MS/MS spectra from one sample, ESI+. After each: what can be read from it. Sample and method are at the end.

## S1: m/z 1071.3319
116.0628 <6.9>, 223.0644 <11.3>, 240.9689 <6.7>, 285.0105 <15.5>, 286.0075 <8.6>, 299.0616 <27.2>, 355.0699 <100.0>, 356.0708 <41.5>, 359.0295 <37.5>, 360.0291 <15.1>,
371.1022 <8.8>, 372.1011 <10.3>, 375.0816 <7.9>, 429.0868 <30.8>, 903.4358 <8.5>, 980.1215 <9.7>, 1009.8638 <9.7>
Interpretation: Likely siloxane background ion. (p = 0.95).

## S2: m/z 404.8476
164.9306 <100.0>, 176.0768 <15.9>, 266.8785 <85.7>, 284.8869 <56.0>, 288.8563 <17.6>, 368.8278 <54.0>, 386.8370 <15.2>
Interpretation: Likely inorganic or metal-containing ion. (p = 0.80).

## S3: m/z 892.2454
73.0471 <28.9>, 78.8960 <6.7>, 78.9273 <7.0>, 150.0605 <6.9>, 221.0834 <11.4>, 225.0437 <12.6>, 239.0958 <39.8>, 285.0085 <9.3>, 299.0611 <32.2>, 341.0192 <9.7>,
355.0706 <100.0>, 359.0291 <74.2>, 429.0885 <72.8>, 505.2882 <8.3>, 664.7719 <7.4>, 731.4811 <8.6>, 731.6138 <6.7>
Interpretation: Likely siloxane background ion. (p = 0.95).

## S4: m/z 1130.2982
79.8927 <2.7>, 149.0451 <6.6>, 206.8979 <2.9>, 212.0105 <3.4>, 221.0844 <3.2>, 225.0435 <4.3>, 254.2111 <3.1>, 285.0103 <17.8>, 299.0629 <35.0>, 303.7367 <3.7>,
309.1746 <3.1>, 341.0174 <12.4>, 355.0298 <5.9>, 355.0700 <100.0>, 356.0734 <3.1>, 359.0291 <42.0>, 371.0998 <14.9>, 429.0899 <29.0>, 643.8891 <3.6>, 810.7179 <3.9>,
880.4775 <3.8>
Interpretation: Likely siloxane background ion. (p = 0.95).

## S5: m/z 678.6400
60.0447 <100.0> C2H6NO+, 133.8378 <12.0>, 238.9313 <12.5>, 280.2623 <20.8>, 313.9278 <16.6>, 461.1952 <14.1>, 660.1337 <15.2>
Interpretation: Best ion formula, uncertain: C43H84NO4+. (p = 0.79).

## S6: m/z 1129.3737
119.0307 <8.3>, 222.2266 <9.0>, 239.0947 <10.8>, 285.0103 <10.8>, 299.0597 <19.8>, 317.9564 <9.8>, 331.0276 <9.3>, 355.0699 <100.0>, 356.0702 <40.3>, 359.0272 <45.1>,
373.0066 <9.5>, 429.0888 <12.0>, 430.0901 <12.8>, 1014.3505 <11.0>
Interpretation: Likely siloxane background ion. (p = 0.95).

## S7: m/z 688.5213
70.0779 <14.6>, 89.0599 <100.0> C4H9O2+, 112.0549 <16.3>, 127.9224 <16.0>, 133.0860 <95.8> C6H13O3+, 139.9502 <16.5>, 177.1127 <31.7> C8H17O4+, 200.0594 <17.6>, 358.7314 <17.0>, 363.0311 <21.9>,
503.3048 <19.9>, 542.3323 <25.6>
Interpretation: Tentatively CCCCCCCCCCCCOCCOCCOCCOCCOCCOCCOCCOCCOCCOCCOCCO or a related isomer (C34H70O12, [M+NH4]+). (p = 0.64).
Ranked candidates for C34H70O12 [M+NH4]+: CCCCCCCCCCCCOCCOCCOCCOCCOCCOCCOCCOCCOCCOCCOCCO: 0.64; other: 0.36

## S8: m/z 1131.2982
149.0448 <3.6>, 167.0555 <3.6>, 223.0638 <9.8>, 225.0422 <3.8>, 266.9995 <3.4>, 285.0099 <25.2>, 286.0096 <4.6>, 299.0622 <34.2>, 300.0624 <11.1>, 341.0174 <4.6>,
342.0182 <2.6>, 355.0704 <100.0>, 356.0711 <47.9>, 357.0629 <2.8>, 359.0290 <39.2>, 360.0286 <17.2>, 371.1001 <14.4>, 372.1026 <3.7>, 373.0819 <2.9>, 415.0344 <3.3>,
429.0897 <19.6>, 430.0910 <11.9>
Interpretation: Likely siloxane background ion. (p = 0.95).

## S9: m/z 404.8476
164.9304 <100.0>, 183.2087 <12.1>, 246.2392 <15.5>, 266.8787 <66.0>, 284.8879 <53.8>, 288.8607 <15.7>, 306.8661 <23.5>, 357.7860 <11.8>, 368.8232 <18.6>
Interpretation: Likely inorganic or metal-containing ion. (p = 0.80).

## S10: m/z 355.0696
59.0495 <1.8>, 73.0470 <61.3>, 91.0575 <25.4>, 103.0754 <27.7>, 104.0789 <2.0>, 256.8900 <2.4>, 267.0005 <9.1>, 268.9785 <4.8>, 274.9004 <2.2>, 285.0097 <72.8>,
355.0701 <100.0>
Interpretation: Likely siloxane background ion. (p = 0.95).

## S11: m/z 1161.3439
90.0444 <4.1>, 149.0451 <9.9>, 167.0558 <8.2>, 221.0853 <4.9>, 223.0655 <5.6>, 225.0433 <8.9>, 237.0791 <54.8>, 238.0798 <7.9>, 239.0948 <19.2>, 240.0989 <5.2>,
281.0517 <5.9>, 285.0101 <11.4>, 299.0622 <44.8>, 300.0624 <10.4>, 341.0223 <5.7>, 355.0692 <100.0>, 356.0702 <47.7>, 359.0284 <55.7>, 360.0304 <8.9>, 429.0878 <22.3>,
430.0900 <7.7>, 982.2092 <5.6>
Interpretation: Likely siloxane background ion. (p = 0.95).

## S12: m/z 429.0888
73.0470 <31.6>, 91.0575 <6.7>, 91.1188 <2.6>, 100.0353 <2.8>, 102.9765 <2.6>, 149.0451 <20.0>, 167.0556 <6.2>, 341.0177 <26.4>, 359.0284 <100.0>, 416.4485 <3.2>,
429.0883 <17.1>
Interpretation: Likely siloxane background ion. (p = 0.95).

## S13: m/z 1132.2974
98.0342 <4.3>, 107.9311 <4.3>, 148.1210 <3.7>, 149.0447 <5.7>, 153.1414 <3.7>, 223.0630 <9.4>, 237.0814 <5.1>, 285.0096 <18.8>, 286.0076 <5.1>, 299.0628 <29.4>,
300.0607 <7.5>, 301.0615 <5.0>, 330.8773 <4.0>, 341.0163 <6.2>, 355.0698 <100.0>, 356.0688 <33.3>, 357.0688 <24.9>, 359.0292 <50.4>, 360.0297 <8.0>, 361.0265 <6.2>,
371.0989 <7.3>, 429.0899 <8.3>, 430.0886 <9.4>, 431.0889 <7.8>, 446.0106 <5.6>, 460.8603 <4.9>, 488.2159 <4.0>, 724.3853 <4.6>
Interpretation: Likely siloxane background ion. (p = 0.95).

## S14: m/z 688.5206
59.0496 <13.1> C3H7O+, 89.0597 <83.8> C4H9O2+, 117.0913 <15.0> C6H13O2+, 133.0862 <100.0> C6H13O3+, 177.1124 <36.5> C8H17O4+, 217.2654 <15.4>
Interpretation: Ion C34H74NO12+, likely [M+NH4]+ of C34H70O12; structure open. (p = 0.85).
Ranked candidates for C34H70O12 [M+NH4]+: CCCCCCCCCCCCOCCOCCOCCOCCOCCOCCOCCOCCOCCOCCOCCO: 0.36; CCCCCCCCCCC(C)OCCOCCOCCOCCOCCOCCOCCOCCOCCOCCOCCO (in silico): 0.04; other: 0.60

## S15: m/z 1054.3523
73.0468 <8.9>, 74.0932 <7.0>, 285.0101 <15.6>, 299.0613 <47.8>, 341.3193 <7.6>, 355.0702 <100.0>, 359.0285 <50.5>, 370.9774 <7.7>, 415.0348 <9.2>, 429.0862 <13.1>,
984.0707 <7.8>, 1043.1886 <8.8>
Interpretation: Likely siloxane background ion. (p = 0.95).

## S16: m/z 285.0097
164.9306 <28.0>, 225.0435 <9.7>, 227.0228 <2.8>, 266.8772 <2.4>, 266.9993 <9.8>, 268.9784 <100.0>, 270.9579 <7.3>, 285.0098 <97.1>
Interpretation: Likely inorganic or metal-containing ion. (p = 0.80).

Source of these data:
Organism or sample type: Homo sapiens
Instrument: Thermo Q Exactive Orbitrap
Run details: method: positive polarity, reversed-phase C18; material: LNCaP AI cells; extract: butanol-methanol (1:1); chromatography: Reversed phase; Acquity CSH C18 (100 x 2.1mm, 1.7um)
Data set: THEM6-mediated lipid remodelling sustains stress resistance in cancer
